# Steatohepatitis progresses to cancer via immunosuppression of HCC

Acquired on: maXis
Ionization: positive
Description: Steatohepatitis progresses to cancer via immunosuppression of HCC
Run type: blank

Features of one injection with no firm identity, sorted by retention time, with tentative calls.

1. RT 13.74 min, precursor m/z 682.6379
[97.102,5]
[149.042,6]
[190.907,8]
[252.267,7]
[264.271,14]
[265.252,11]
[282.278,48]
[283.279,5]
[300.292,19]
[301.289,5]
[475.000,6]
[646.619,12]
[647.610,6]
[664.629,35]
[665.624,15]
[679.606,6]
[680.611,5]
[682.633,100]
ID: Likely formula C42H83NO5 ([M+H]+, ion C42H84NO5+). Class: Sphingolipids. Estimated probability 0.79.
Peak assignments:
- 97.102 = C7H13+
- 252.267 = C17H34N+
- 265.252 = C18H33O+
- 282.278 = C18H36NO+
- 300.292 = C18H38NO2+
- 301.289 = C22H37+
- 646.619 = C42H80NO3+ (loss of 2 H2O)
- 664.629 = C42H82NO4+ (loss of H2O)
- 682.633 = C42H84NO5+ precursor

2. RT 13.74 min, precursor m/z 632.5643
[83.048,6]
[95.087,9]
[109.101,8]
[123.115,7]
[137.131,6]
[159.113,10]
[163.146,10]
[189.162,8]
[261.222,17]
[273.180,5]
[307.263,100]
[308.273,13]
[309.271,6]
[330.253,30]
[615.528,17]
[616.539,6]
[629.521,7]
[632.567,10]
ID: Best ion formula, uncertain: C40H74NO4+. This scan alone may not settle the call. Estimated probability 0.74.
Peak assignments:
- 83.048 = C5H7O+
- 95.087 = C7H11+
- 109.101 = C8H13+
- 137.131 = C10H17+
- 163.146 = C12H19+
- 189.162 = C14H21+
- 261.222 = C18H29O+
- 307.263 = C20H35O2+
- 615.528 = C40H71O4+ (loss of NH3)
- 632.567 = C40H74NO4+ precursor

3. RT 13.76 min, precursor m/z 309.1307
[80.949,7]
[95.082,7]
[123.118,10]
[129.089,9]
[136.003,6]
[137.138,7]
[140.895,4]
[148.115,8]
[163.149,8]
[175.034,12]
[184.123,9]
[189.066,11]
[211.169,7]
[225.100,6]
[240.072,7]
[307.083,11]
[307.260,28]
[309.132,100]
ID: No confident match or formula.

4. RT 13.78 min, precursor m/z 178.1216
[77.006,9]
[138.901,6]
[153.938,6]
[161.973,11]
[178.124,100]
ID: Best ion formula, uncertain: C11H16NO+. This scan alone may not settle the call.

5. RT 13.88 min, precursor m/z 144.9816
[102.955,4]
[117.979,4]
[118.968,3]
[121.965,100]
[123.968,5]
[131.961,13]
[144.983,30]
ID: Likely inorganic or metal-containing ion. Estimated probability 0.80.

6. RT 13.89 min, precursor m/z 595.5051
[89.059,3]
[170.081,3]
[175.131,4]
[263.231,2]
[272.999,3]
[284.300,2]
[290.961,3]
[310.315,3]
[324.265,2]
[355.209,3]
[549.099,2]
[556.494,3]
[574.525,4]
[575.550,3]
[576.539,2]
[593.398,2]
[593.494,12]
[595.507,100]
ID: No confident match or formula.

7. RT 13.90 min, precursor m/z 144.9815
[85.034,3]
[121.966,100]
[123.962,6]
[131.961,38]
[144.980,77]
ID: Likely inorganic or metal-containing ion. Estimated probability 0.80.

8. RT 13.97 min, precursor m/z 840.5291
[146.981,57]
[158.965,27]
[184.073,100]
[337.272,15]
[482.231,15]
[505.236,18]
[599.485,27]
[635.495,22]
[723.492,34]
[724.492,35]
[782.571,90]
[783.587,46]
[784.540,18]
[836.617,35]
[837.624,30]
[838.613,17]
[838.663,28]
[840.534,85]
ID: No confident match or formula.

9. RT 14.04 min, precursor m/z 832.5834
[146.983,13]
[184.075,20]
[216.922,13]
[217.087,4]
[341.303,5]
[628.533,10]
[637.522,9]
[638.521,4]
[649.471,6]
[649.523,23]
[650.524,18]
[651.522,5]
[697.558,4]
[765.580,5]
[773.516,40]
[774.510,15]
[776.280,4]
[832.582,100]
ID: Best ion formula, uncertain: C46H84NNaO8P+. Estimated probability 0.64.
Peak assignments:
- 184.075 = C12H10NO+
- 217.087 = C13H13O3+
- 341.303 = C21H41O3+
- 773.516 = C43H75NaO8P+ (loss of C3H9N)
- 774.510 = C42H74NNaO8P+ (loss of C4H10)
- 832.582 = C46H84NNaO8P+ precursor

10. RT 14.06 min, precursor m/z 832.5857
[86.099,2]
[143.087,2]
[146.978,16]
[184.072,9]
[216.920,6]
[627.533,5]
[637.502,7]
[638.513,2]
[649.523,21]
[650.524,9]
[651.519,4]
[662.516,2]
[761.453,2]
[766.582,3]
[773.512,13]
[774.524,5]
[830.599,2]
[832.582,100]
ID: Best ion formula, uncertain: C46H84NNaO8P+. Class: Glycerophospholipids. Estimated probability 0.77.
Peak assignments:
- 143.087 = C11H11+
- 773.512 = C43H75NaO8P+ (loss of C3H9N)
- 832.582 = C46H84NNaO8P+ precursor

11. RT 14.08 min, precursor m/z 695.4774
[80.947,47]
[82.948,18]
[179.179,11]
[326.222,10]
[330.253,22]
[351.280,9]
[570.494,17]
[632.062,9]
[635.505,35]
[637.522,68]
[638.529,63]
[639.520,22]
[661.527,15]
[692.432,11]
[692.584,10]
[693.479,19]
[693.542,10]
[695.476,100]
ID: No annotation.

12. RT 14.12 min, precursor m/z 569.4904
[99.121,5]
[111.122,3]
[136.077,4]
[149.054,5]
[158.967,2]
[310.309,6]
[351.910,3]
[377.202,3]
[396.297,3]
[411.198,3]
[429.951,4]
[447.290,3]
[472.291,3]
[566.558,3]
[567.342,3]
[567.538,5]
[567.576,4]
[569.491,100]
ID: Ion formula C36H66NaO3+; adduct and structure open. Another ion of the same compound would help confirm this.

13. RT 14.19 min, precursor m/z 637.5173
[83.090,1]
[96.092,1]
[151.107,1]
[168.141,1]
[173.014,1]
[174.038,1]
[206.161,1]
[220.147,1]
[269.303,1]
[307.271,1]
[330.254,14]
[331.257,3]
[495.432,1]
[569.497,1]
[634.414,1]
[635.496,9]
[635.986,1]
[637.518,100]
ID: Best ion formula, uncertain: C40H70NaO4+. Another ion of the same compound would help confirm this. Estimated probability 0.81.
Peak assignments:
- 495.432 = C29H60NaO4+ (loss of C11H10)
- 569.497 = C38H65O3+ (loss of C2H5NaO)
- 637.518 = C40H70NaO4+ precursor

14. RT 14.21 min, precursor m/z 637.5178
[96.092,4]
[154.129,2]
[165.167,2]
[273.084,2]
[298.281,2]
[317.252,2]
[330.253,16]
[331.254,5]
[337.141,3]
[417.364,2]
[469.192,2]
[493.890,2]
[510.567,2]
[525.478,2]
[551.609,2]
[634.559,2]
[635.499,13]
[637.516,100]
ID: Best ion formula, uncertain: C40H70NaO4+. Another ion of the same compound would help confirm this.

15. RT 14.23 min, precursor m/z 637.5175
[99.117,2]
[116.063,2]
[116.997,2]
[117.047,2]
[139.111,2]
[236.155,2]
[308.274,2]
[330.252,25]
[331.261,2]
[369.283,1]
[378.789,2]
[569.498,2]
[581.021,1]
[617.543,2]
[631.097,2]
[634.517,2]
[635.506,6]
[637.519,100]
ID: Best ion formula, uncertain: C40H70NaO4+. Another ion of the same compound would help confirm this. Estimated probability 0.78.
Peak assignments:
- 99.117 = C7H15+
- 569.498 = C38H65O3+ (loss of C2H5NaO)
- 637.519 = C40H70NaO4+ precursor

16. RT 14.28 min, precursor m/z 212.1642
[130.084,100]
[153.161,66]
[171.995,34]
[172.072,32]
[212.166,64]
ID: Ion formula C12H22NO2+; adduct and structure open. This scan alone may not settle the call. Some main peaks are unassigned, so the spectrum may be mixed.

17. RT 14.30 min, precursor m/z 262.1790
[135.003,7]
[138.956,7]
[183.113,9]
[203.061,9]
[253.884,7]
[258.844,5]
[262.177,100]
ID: Ion formula C16H24NO2+; adduct and structure open. This scan alone may not settle the call.

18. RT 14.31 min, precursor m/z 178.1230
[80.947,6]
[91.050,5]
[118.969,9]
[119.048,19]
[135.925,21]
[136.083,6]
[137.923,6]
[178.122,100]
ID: Best ion formula, uncertain: C11H16NO+. This scan alone may not settle the call.

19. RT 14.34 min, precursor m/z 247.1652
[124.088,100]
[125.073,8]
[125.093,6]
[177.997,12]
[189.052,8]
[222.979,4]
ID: Best ion formula, uncertain: C12H19N6+. This scan alone may not settle the call. Estimated probability 0.86.
Peak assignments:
- 124.088 = C6H10N3+ (loss of C6H9N3)

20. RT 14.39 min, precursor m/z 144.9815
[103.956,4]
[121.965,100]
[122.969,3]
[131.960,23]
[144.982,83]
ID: Likely inorganic or metal-containing ion. Estimated probability 0.80.

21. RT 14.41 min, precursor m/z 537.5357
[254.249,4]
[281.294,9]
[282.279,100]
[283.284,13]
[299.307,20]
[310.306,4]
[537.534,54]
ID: Tentatively N-[2-(hexadecanoylamino)ethyl]hexadecanamide, CCCCCCCCCCCCCCCC(=O)NCCNC(=O)CCCCCCCCCCCCCCC or a related isomer (C34H68N2O2, [M+H]+). Class: Fatty Acyls. Estimated probability 0.66.
Chance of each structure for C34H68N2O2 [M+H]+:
- N-[2-(hexadecanoylamino)ethyl]hexadecanamide, CCCCCCCCCCCCCCCC(=O)NCCNC(=O)CCCCCCCCCCCCCCC, p=66%
- something else, p=34%
Peak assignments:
- 281.294 = C18H37N2+
- 282.279 = C18H36NO+
- 299.307 = C18H39N2O+
- 537.534 = C34H69N2O2+ precursor

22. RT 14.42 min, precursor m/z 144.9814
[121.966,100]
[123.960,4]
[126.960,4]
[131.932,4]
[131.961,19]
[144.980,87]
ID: Likely inorganic or metal-containing ion. Estimated probability 0.80.

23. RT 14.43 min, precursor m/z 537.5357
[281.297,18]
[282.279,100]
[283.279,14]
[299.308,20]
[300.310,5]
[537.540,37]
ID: Tentatively N-[2-(hexadecanoylamino)ethyl]hexadecanamide, CCCCCCCCCCCCCCCC(=O)NCCNC(=O)CCCCCCCCCCCCCCC or a related isomer (C34H68N2O2, [M+H]+). Class: Fatty Acyls. Estimated probability 0.67.
Chance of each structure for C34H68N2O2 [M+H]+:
- N-[2-(hexadecanoylamino)ethyl]hexadecanamide, CCCCCCCCCCCCCCCC(=O)NCCNC(=O)CCCCCCCCCCCCCCC, p=67%
- something else, p=33%
Peak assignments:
- 281.297 = C18H37N2+
- 282.279 = C18H36NO+
- 299.308 = C18H39N2O+
- 537.540 = C34H69N2O2+ precursor

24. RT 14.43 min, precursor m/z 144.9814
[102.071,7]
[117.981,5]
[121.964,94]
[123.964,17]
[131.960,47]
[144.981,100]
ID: Likely inorganic or metal-containing ion. Estimated probability 0.80.

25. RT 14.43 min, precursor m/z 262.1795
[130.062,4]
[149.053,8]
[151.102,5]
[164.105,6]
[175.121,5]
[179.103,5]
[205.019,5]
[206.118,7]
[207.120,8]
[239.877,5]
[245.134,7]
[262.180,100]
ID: Best ion formula, uncertain: C16H24NO2+. This scan alone may not settle the call.
